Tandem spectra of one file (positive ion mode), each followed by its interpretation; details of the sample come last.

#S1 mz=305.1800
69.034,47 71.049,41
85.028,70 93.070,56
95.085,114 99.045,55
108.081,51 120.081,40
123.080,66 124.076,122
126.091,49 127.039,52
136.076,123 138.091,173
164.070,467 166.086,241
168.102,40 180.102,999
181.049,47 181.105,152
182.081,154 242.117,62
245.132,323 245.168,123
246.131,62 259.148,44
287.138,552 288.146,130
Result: Small ions: 108.081 C7H10N+, 99.045 C5H7O2+, 95.085 C7H11+, 93.070 C7H9+, 85.028 C4H5O2+. Formula: undetermined. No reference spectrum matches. RT 168 s.

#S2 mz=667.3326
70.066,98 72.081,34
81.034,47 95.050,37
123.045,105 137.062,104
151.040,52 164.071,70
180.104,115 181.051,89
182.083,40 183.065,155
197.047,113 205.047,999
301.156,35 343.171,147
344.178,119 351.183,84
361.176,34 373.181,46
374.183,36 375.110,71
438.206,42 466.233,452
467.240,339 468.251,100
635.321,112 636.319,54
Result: Small ions: 123.045 C7H7O2+, 70.066 C4H8N+. Formula: undetermined. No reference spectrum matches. RT 172 s.

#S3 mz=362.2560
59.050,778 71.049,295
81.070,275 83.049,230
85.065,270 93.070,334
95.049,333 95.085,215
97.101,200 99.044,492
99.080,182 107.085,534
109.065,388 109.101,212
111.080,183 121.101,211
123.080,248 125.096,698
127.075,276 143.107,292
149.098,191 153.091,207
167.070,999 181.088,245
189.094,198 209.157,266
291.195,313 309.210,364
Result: Likely formula C18H32O6 ([M+NH4]+, ion C18H36NO6+). A better scan would help confirm this. RT 175 s.
Annotated peaks: m/z 59.050 C3H7O+; m/z 71.049 C4H7O+; m/z 81.070 C6H9+; m/z 83.049 C5H7O+; m/z 85.065 C5H9O+; m/z 93.070 C7H9+; m/z 95.049 C6H7O+; m/z 95.085 C7H11+; m/z 97.101 C7H13+; m/z 99.044 C5H7O2+; m/z 99.080 C6H11O+; m/z 107.085 C8H11+; m/z 109.065 C7H9O+; m/z 109.101 C8H13+; m/z 111.080 C7H11O+; m/z 121.101 C9H13+; m/z 127.075 C7H11O2+; m/z 143.107 C8H15O2+; m/z 153.091 C9H13O2+; m/z 167.070 C9H11O3+; m/z 291.195 C18H27O3+ loss of H9NO3
Candidates for C18H32O6 [M+NH4]+, with the chance of each: delta14-10-PhytoF, CCC(O)C=CC1OC(C(O)CCCCCCCC(=O)O)CC1O, p=4%; delta14-9-PhytoF, CCC(O)C=CC(O)C1CC(O)C(CCCCCCCC(=O)O)O1, p=4%; FA 18:2+4O, CCC(O)C1CC(O)C(C=CC(O)CCCCCCCC(=O)O)O1, p=3%; none of these, p=89%

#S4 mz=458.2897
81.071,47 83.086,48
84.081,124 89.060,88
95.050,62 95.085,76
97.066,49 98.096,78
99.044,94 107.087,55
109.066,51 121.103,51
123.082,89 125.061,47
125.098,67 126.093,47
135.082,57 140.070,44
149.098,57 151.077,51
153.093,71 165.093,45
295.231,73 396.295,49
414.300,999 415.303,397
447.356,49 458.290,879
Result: Best ion formula, uncertain: C27H40NO5+. The call may need more than this one scan. RT 179 s.
Annotated peaks: m/z 81.071 C6H9+; m/z 83.086 C6H11+; m/z 84.081 C5H10N+; m/z 95.050 C6H7O+; m/z 95.085 C7H11+; m/z 97.066 C6H9O+; m/z 98.096 C6H12N+; m/z 99.044 C5H7O2+; m/z 107.087 C8H11+; m/z 109.066 C7H9O+; m/z 140.070 C7H10NO2+; m/z 414.300 C26H40NO3+ loss of CO2; m/z 458.290 precursor

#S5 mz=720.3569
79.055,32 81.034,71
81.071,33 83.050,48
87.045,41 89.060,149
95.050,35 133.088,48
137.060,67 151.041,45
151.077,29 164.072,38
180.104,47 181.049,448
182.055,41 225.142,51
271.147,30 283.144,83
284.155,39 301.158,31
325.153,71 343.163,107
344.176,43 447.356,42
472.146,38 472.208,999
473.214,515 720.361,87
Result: Small ions: 89.060 C4H9O2+, 81.034 C5H5O+. Formula: undetermined. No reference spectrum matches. RT 181 s.

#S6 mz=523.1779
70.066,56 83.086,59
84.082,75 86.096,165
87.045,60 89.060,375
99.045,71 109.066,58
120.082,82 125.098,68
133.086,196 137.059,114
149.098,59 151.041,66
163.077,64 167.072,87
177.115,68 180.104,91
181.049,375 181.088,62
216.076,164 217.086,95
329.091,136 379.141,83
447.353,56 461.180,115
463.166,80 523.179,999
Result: Small ions: 109.066 C7H9O+, 99.045 C5H7O2+, 89.060 C4H9O2+, 87.045 C4H7O2+, 86.096 C5H12N+, 84.082 C5H10N+, 83.086 C6H11+, 70.066 C4H8N+. Often a marker: 89.060 (polyethylene glycol unit), 86.096 (leucine or isoleucine immonium), 84.082 (lysine or pipecolate immonium); isomers are possible. Formula: undetermined. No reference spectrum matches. RT 183 s.

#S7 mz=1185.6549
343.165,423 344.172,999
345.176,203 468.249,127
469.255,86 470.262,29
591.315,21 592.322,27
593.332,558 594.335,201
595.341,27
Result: Likely formula C33H44N4O6 ([2M+H]+, ion C66H89N8O12+). Another ion of the same compound would help confirm this. RT 188 s.

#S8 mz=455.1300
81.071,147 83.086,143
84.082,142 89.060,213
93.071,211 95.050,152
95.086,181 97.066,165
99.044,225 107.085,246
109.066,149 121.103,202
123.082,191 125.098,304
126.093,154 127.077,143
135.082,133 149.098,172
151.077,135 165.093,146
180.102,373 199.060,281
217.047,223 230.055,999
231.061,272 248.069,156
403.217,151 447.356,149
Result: Small ions: 109.066 C7H9O+, 107.085 C8H11+, 97.066 C6H9O+, 95.086 C7H11+, 95.050 C6H7O+, 93.071 C7H9+, 89.060 C4H9O2+, 84.082 C5H10N+, 83.086 C6H11+, 81.071 C6H9+. Often a marker: 89.060 (polyethylene glycol unit); isomers are possible. Formula: undetermined. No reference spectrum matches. RT 196 s.

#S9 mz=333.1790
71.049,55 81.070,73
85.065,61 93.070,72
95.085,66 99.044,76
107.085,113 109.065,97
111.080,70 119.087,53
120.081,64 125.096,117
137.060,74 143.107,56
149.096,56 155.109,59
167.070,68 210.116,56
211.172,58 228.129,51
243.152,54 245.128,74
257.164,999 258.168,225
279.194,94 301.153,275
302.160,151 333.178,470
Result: Likely formula C18H24N2O4 ([M+H]+, ion C18H25N2O4+). A better scan would help confirm this. RT 196 s.
Annotated peaks: m/z 71.049 C4H7O+; m/z 81.070 C6H9+; m/z 85.065 C5H9O+; m/z 93.070 C7H9+; m/z 95.085 C7H11+; m/z 99.044 C5H7O2+; m/z 107.085 C8H11+; m/z 109.065 C7H9O+; m/z 111.080 C7H11O+; m/z 120.081 C8H10N+; m/z 137.060 C8H9O2+; m/z 143.107 C8H15O2+; m/z 149.096 C10H13O+; m/z 167.070 C9H11O3+; m/z 245.128 C14H17N2O2+ loss of C4H8O2; m/z 257.164 C16H21N2O+ loss of C2H4O3; m/z 301.153 C17H21N2O3+ loss of CH4O; m/z 333.178 precursor

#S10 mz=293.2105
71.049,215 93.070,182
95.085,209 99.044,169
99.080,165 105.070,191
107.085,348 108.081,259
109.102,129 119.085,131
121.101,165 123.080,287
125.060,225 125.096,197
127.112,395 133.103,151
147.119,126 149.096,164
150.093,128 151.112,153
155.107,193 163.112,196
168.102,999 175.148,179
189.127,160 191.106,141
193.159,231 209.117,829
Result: Likely formula C18H28O3 ([M+H]+, ion C18H29O3+). RT 198 s.
Annotated peaks: m/z 71.049 C4H7O+; m/z 93.070 C7H9+; m/z 95.085 C7H11+; m/z 99.044 C5H7O2+; m/z 99.080 C6H11O+; m/z 105.070 C8H9+; m/z 107.085 C8H11+; m/z 109.102 C8H13+; m/z 119.085 C9H11+; m/z 121.101 C9H13+; m/z 125.060 C7H9O2+; m/z 127.112 C8H15O+; m/z 149.096 C10H13O+; m/z 151.112 C10H15O+; m/z 155.107 C9H15O2+; m/z 163.112 C11H15O+; m/z 175.148 C13H19+; m/z 189.127 C13H17O+; m/z 191.106 C12H15O2+; m/z 193.159 C13H21O+; m/z 209.117 C12H17O3+ loss of C6H12

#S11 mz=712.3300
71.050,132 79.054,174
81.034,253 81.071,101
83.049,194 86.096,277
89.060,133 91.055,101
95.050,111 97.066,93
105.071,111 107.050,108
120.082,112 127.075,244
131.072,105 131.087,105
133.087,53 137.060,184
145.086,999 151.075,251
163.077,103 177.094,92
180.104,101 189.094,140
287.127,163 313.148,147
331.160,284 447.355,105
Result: Small ions: 120.082 C8H10N+, 107.050 C7H7O+, 105.071 C8H9+, 97.066 C6H9O+, 95.050 C6H7O+, 91.055 C7H7+, 89.060 C4H9O2+, 86.096 C5H12N+, 81.071 C6H9+, 79.054 C6H7+, 71.050 C4H7O+. Often a marker: 86.096 (leucine or isoleucine immonium); isomers are possible. Formula: undetermined. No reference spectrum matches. RT 199 s.

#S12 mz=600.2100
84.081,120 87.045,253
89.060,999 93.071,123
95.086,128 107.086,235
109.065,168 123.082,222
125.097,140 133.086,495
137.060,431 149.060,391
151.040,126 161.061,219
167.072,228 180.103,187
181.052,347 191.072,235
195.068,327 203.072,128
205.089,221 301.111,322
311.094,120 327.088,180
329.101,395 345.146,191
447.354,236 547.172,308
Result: Small ions: 107.086 C8H11+, 95.086 C7H11+, 93.071 C7H9+, 89.060 C4H9O2+, 87.045 C4H7O2+, 84.081 C5H10N+. Often a marker: 89.060 (polyethylene glycol unit); isomers are possible. Formula: undetermined. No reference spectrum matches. RT 200 s.

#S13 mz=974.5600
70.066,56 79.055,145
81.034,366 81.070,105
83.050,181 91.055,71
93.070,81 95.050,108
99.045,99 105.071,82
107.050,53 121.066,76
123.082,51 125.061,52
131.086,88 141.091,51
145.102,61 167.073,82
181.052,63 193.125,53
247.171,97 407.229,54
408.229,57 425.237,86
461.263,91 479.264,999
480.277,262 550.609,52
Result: Small ions: 145.102 C11H13+, 131.086 C10H11+, 121.066 C8H9O+, 107.050 C7H7O+, 105.071 C8H9+, 99.045 C5H7O2+, 93.070 C7H9+, 91.055 C7H7+, 83.050 C5H7O+, 81.070 C6H9+, 79.055 C6H7+, 70.066 C4H8N+. Formula: undetermined. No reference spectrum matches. RT 201 s.

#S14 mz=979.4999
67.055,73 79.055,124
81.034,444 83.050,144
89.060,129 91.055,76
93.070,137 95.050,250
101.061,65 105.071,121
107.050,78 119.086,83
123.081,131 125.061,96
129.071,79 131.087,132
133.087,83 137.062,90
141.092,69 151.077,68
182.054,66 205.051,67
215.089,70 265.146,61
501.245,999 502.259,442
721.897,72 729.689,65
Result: Small ions: 131.087 C10H11+, 129.071 C10H9+, 119.086 C9H11+, 107.050 C7H7O+, 105.071 C8H9+, 101.061 C5H9O2+, 95.050 C6H7O+, 93.070 C7H9+, 91.055 C7H7+, 89.060 C4H9O2+, 83.050 C5H7O+, 79.055 C6H7+, 67.055 C5H7+. Formula: undetermined. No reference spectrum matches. RT 201 s.

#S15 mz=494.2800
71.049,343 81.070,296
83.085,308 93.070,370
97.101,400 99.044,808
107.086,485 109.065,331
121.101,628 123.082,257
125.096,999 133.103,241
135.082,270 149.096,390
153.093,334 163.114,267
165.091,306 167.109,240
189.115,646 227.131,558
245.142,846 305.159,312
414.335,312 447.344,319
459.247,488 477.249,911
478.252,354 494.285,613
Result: Small ions: 121.101 C9H13+, 107.086 C8H11+, 97.101 C7H13+, 93.070 C7H9+, 83.085 C6H11+, 81.070 C6H9+. Formula: undetermined. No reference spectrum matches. RT 205 s.

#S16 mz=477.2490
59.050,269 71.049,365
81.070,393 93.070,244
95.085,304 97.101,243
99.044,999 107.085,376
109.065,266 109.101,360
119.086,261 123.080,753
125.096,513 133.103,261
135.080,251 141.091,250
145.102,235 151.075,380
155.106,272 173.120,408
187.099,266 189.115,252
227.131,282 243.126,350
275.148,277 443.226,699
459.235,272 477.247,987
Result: Small ions: 145.102 C11H13+, 119.086 C9H11+, 109.101 C8H13+, 107.085 C8H11+, 97.101 C7H13+, 95.085 C7H11+, 93.070 C7H9+, 81.070 C6H9+, 59.050 C3H7O+. Formula: undetermined. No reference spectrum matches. RT 206 s.

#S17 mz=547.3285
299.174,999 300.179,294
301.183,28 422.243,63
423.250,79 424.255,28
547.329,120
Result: Likely formula C32H42N4O4 ([M+H]+, ion C32H43N4O4+). RT 209 s.
Annotated peaks: m/z 299.174 C18H23N2O2+; m/z 422.243 C25H32N3O3+; m/z 423.250 C27H35O4+; m/z 547.329 precursor

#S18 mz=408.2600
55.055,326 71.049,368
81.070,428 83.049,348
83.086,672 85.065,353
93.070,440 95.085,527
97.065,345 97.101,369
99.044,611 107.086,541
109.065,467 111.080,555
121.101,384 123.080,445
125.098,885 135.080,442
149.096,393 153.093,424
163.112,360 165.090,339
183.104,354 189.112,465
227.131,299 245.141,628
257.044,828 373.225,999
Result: Precursor loses H2O + NH3 to 373.225. Small ions: 121.101 C9H13+, 107.086 C8H11+, 97.101 C7H13+, 95.085 C7H11+, 93.070 C7H9+, 83.086 C6H11+, 81.070 C6H9+, 55.055 C4H7+. Formula: undetermined. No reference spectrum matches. RT 211 s.

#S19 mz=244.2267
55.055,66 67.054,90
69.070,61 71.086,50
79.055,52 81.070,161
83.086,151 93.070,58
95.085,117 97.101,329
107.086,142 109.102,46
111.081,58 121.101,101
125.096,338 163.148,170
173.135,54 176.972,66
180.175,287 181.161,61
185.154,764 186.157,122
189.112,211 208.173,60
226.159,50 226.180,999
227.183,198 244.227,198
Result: Likely formula C14H29NO2 ([M+H]+, ion C14H30NO2+). RT 216 s.
Annotated peaks: m/z 55.055 C4H7+; m/z 67.054 C5H7+; m/z 69.070 C5H9+; m/z 71.086 C5H11+; m/z 79.055 C6H7+; m/z 81.070 C6H9+; m/z 83.086 C6H11+; m/z 93.070 C7H9+; m/z 95.085 C7H11+; m/z 97.101 C7H13+; m/z 107.086 C8H11+; m/z 109.102 C8H13+; m/z 111.081 C7H11O+; m/z 121.101 C9H13+; m/z 163.148 C12H19+ loss of C2H11NO2; m/z 180.175 C12H22N+ loss of C2H8O2; m/z 185.154 C11H21O2+ loss of C3H9N; m/z 244.227 precursor

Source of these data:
Species: Homo sapiens
Acquired on: Q Exactive
Preparation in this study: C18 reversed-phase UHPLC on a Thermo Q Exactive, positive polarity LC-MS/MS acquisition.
Material: feces
Method: C18 RP-UHPLC, positive mode, Q Exactive
Project: ONR HumanStudy
